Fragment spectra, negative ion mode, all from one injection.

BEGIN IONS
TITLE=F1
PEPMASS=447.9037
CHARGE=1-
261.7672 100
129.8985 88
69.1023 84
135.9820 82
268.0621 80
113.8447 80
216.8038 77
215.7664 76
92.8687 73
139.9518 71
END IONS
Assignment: Likely inorganic or metal-containing ion. tR 424 s. Collision energy 40.

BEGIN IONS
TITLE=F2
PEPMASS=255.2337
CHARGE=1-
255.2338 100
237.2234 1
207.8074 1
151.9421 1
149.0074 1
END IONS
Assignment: Ion formula C16H31O2-; adduct and structure open. tR 410 s. Collision energy 40.

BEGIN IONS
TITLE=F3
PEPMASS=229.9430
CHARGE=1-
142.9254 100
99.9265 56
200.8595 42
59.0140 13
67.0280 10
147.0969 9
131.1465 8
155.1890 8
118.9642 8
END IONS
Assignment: Likely inorganic or metal-containing ion. tR 428 s. Collision energy 40.

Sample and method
Sample origin: Mus musculus
Instrument: Thermo Q Exactive HF hybrid Orbitrap
Study design: Metabolomics of the anterior cingulate cortex of two autism mouse models (Shank3b knockout and FMR1 knockout) compared with their wild-type controls. The design has four mice per genotype plus pooled QC runs.
Genotype: Shank3b knockout
Material: anterior cingulate cortex
Sample metadata: treatment: KO; chromatography: Reversed phase; Thermo Hypersil GOLD aQ (100 x 2.1mm,1.9um); sample source: Anterior Cingulate Cortex
Title: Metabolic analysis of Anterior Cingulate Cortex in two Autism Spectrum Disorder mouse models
